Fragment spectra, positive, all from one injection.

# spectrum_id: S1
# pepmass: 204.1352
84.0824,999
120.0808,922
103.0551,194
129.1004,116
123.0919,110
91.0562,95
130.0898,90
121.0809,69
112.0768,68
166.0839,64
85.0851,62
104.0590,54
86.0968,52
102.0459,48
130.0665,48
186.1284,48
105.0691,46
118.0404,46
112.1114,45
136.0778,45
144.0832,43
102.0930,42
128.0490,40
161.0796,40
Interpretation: C8H18N3O3+; most likely C8H17N3O3 as [M+H]+. No structure assigned. Estimated probability 0.88. It comes off at 265 s.
Peaks:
  84.0824: C5H10N+ (loss of C3H8N2O3)
  86.0968: C5H12N+ (loss of C3H6N2O3)
  102.0930: C5H12NO+ (loss of C3H6N2O2)
  112.0768: C6H10NO+ (loss of C2H8N2O2)
  112.1114: C7H14N+ (loss of CH4N2O3)
  123.0919: C7H11N2+ (loss of CH7NO3)
Structure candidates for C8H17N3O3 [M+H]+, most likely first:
  GK dipeptide, NCCCCC(NC(=O)CN)C(=O)O 30%
  lysylglycine, NCCCCC(N)C(=O)NCC(=O)O 4%
  other 66%

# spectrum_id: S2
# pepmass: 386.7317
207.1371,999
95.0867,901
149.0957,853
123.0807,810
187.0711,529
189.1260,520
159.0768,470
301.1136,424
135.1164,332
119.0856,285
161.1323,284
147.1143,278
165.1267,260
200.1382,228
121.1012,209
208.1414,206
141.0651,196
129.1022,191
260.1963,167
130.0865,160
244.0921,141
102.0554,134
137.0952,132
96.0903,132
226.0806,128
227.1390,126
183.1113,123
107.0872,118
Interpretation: Small ions: 107.0872 C8H11+, 102.0554 C4H8NO2+, 95.0867 C7H11+. It comes off at 269 s.

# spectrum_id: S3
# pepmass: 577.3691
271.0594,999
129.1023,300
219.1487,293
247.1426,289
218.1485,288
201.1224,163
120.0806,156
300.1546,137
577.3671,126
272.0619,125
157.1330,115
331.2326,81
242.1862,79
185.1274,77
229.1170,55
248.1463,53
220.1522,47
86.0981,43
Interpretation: Tentatively CC(C)CC(NC(=O)C(N)CCCCN)C(=O)NC(C(=O)NC(Cc1ccccc1)C(=O)NC(C)C(=O)O)C(C)C or a related isomer (C29H48N6O6, [M+H]+). This scan alone may not settle the call. Estimated probability 0.50. It comes off at 266 s.
Peaks:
  86.0981: C5H12N+
  157.1330: C8H17N2O+
  185.1274: C9H17N2O2+
  201.1224: C9H17N2O3+
  218.1485: C9H20N3O3+
  219.1487: C13H19N2O+
  242.1862: C12H24N3O2+
  300.1546: C13H22N3O5+
  331.2326: C15H31N4O4+
  577.3671: C29H49N6O6+ precursor

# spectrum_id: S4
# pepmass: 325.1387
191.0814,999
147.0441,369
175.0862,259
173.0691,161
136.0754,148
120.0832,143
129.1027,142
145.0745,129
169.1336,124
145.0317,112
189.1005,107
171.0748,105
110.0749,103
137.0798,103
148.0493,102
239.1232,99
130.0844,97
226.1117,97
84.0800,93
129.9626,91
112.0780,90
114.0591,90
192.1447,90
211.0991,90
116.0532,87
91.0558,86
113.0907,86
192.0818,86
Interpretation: Best ion formula, uncertain: C15H21N2O6+. This scan alone may not settle the call. Estimated probability 0.80. It comes off at 268 s.
Peaks:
  84.0800: C5H10N+
  91.0558: C7H7+
  130.0844: C6H12NO2+ (loss of C9H9NO4)
  136.0754: C8H10NO+ (loss of C7H11NO5)
  137.0798: C5H13O4+ (loss of C10H8N2O2)
  145.0745: C9H9N2+ (loss of C6H12O6)
  147.0441: C9H7O2+ (loss of C6H14N2O4)
  169.1336: C9H17N2O+ (loss of C6H4O5)
  171.0748: C7H11N2O3+ (loss of C8H10O3)
  173.0691: C10H9N2O+ (loss of C5H12O5)
  175.0862: C10H11N2O+ (loss of C5H10O5)
  189.1005: C11H13N2O+ (loss of C4H8O5)
  191.0814: C10H11N2O2+ (loss of C5H10O4)
Structure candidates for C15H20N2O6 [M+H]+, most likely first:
  Quinoxalinedione + 2Methyl +, Cc1cc2[nH]c(=O)c(=O)n(CC(O)C(O)C(O)CO)c2cc1C 32%
  Cc1cc2[nH]c(=O)c(=O)n(C(O)C(O)C(O)CCO)c2cc1C (in silico) 7%
  other 61%

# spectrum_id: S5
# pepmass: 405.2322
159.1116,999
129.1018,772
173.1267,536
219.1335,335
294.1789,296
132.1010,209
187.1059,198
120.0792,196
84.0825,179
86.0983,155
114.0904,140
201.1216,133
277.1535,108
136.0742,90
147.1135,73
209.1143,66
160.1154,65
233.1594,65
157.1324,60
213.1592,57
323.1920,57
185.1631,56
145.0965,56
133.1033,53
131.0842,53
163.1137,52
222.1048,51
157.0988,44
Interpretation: C17H33N4O7+; most likely C17H32N4O7 as [M+H]+. No structure assigned. This scan alone may not settle the call. Estimated probability 0.81. It comes off at 265 s.
Peaks:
  84.0825: C5H10N+
  114.0904: C6H12NO+
  131.0842: C10H11+
  132.1010: C6H14NO2+
  145.0965: C6H13N2O2+
  147.1135: C6H15N2O2+
  157.0988: C7H13N2O2+
  157.1324: C8H17N2O+
  159.1116: C7H15N2O2+
  173.1267: C8H17N2O2+
  185.1631: C10H21N2O+
  187.1059: C8H15N2O3+
  201.1216: C9H17N2O3+
  209.1143: C7H17N2O5+ (loss of C10H16N2O2)
  213.1592: C11H21N2O2+ (loss of C6H12N2O5)
  219.1335: C9H19N2O4+ (loss of C8H14N2O3)
  233.1594: C9H21N4O3+ (loss of C8H12O4)
  294.1789: C15H24N3O3+ (loss of C2H9NO4)
  323.1920: C12H27N4O6+ (loss of C5H6O)
Structure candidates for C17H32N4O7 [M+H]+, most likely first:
  CC(C)CC(NC(=O)C(CO)NC(=O)C(NC(=O)C(N)CO)C(C)C)C(=O)O (in silico) 13%
  CCC(C)C(NC(=O)C(CO)NC(=O)C(NC(=O)C(N)CO)C(C)C)C(=O)O (in silico) 4%
  other 83%

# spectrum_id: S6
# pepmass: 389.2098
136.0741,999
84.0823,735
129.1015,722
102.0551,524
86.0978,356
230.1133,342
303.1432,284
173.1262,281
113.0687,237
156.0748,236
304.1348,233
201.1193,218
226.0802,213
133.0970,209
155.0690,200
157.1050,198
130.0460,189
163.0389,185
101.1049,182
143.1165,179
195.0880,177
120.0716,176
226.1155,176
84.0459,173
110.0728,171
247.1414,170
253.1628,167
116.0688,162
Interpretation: Small ions: 116.0688 C5H10NO2+, 102.0551 C4H8NO2+, 86.0978 C5H12N+, 84.0823 C5H10N+, 84.0459 C4H6NO+. It comes off at 262 s.

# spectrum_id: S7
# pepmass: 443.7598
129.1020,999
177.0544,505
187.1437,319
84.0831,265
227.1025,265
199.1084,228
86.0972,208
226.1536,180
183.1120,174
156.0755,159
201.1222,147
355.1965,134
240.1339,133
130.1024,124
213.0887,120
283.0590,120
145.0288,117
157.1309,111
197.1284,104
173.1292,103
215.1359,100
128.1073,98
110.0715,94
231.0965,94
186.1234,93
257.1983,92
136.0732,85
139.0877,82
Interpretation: Small ions: 86.0972 C5H12N+. It comes off at 273 s.

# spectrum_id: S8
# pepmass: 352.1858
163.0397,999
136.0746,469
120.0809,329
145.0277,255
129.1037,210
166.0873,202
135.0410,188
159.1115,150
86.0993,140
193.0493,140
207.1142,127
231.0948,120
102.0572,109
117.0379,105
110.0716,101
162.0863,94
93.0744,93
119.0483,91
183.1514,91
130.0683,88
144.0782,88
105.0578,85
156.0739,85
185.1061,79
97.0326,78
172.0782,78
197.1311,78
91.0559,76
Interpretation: C17H26N3O5+; most likely C17H25N3O5 as [M+H]+. No structure assigned. This scan alone may not settle the call. Estimated probability 0.92. It comes off at 273 s.
Peaks:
  91.0559: C7H7+
  110.0716: C5H8N3+
  119.0483: C8H7O+
  135.0410: C3H7N2O4+
  136.0746: C8H10NO+
  145.0277: C9H5O2+
  159.1115: C7H15N2O2+ (loss of C10H11NO3)
  162.0863: C5H12N3O3+ (loss of C12H14O2)
  163.0397: C9H7O3+ (loss of C8H19N3O2)
  166.0873: C9H12NO2+ (loss of C8H14N2O3)
  185.1061: C12H13N2+ (loss of C5H13NO5)
  193.0493: C10H9O4+ (loss of C7H17N3O)
  197.1311: C15H17+ (loss of C2H9N3O5)
  207.1142: C11H15N2O2+ (loss of C6H11NO3)
  231.0948: C9H15N2O5+ (loss of C8H11N)
Structure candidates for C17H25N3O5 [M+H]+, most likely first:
  Val-Ser-Phe, CC(C)C(N)C(=O)NC(CO)C(=O)NC(Cc1ccccc1)C(=O)O 44%
  Ser-Val-Phe, CC(C)C(NC(=O)C(N)CO)C(=O)NC(Cc1ccccc1)C(=O)O 8%
  other 48%

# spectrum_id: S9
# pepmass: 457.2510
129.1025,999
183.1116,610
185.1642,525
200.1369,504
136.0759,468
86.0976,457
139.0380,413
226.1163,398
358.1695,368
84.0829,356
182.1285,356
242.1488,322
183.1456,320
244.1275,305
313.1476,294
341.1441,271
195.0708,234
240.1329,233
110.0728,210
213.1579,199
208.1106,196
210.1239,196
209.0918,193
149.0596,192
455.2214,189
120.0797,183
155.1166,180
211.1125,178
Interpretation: Small ions: 86.0976 C5H12N+. It comes off at 265 s.

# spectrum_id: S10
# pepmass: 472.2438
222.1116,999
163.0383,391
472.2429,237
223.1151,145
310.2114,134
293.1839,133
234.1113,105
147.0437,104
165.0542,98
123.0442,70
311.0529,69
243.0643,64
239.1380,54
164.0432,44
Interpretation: [M+H]+ of C25H33N3O6; best candidate, uncertain: O=C(C=Cc1ccc(O)c(O)c1)NCCCCNCCCNC(=O)CCc1ccc(O)c(O)c1. Likely class: Phenols. Estimated probability 0.59. It comes off at 274 s.
Peaks:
  123.0442: C7H7O2+
  147.0437: C9H7O2+
  163.0383: C9H7O3+
  165.0542: C9H9O3+
  222.1116: C12H16NO3+
  234.1113: C13H16NO3+
  239.1380: C12H19N2O3+
  243.0643: C14H11O4+
  293.1839: C16H25N2O3+ (loss of C9H9NO3)
  310.2114: C16H28N3O3+ (loss of C9H6O3)
  472.2429: C25H34N3O6+ precursor
Structure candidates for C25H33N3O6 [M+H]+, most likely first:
  O=C(C=Cc1ccc(O)c(O)c1)NCCCCNCCCNC(=O)CCc1ccc(O)c(O)c1 59%
  other 41%

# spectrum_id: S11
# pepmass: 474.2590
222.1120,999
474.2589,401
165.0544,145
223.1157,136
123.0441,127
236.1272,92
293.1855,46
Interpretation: Likely Di-dihydrocaffeoyl spermidine, O=C(CCc1ccc(O)c(O)c1)NCCCCNCCCNC(=O)CCc1ccc(O)c(O)c1 (C25H35N3O6, [M+H]+). Estimated probability 0.80. It comes off at 266 s.
Peaks:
  123.0441: C7H7O2+
  165.0544: C9H9O3+
  222.1120: C12H16NO3+
  236.1272: C13H18NO3+
  293.1855: C16H25N2O3+ (loss of C9H11NO3)
  474.2589: C25H36N3O6+ precursor
Structure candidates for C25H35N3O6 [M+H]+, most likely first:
  Di-dihydrocaffeoyl spermidine, O=C(CCc1ccc(O)c(O)c1)NCCCCNCCCNC(=O)CCc1ccc(O)c(O)c1 80%
  NCCCCN(CCCNC(=O)CCc1ccc(O)c(O)c1)C(=O)CCc1ccc(O)c(O)c1 6%
  NCCCNCCCCN(C(=O)CCc1ccc(O)c(O)c1)C(=O)CCc1ccc(O)c(O)c1 3%
  NCCCN(CCCCNC(=O)CCc1ccc(O)c(O)c1)C(=O)CCc1ccc(O)c(O)c1 3%
  other 8%

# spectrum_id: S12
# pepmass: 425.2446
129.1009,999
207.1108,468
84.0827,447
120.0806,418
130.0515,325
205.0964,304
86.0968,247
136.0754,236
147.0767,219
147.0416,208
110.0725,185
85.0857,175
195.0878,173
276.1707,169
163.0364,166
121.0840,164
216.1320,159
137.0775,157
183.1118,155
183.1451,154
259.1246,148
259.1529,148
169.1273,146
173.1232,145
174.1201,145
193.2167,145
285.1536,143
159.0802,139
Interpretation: Small ions: 86.0968 C5H12N+. It comes off at 270 s.

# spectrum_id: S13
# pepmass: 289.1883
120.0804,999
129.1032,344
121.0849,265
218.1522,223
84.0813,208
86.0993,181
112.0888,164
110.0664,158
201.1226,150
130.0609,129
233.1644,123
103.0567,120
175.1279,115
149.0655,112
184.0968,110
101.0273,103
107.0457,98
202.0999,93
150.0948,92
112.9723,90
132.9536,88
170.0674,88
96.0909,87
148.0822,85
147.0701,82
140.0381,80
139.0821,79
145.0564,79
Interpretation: Small ions: 84.0813 C5H10N+. Candidate ion formulas, none certain: C17H25N2O2+ 0.08. It comes off at 268 s.

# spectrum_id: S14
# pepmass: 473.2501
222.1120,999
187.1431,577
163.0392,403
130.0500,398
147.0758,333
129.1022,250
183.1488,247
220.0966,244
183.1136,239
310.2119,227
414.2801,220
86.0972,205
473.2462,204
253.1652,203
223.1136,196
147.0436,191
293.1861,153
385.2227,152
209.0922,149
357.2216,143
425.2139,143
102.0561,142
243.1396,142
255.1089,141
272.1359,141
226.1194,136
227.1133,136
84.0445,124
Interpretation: Neutral losses: C6H12O6 to 293.1861. Small ions: 102.0561 C4H8NO2+, 86.0972 C5H12N+. It comes off at 273 s.

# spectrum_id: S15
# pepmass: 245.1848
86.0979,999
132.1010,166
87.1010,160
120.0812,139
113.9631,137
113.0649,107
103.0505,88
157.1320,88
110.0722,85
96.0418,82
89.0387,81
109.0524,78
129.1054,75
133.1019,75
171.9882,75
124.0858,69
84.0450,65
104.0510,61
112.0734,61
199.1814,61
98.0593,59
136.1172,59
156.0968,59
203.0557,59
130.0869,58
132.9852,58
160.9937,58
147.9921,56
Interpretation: Best ion formula, uncertain: C12H25N2O3+. Estimated probability 0.76. It comes off at 263 s.
Peaks:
  84.0450: C4H6NO+ (loss of C8H19NO2)
  86.0979: C5H12N+ (loss of C7H13NO3)
  89.0387: C7H5+ (loss of C5H20N2O3)
  98.0593: C5H8NO+ (loss of C7H17NO2)
  103.0505: C3H7N2O2+ (loss of C9H18O)
  104.0510: C7H6N+ (loss of C5H19NO3)
  130.0869: C6H12NO2+ (loss of C6H13NO)
  132.1010: C6H14NO2+ (loss of C6H11NO)
  157.1320: C8H17N2O+ (loss of C4H8O2)
  199.1814: C11H23N2O+ (loss of CH2O2)
Structure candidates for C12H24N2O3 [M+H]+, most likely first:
  Leucylleucine, CC(C)CC(N)C(=O)NC(CC(C)C)C(=O)O 7%
  H-Leu-Ile-OH, CCC(C)C(NC(=O)C(N)CC(C)C)C(=O)O 4%
  other 89%

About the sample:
Source: Solanum tuberosum
MS platform: maXis Impact
Material: potato tuber
Treatment: Microwaved
Strain: All Red
Method: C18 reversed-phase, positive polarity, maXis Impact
Flesh color: Red
Title: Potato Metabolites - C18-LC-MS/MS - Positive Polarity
Tags: Potato metabolites
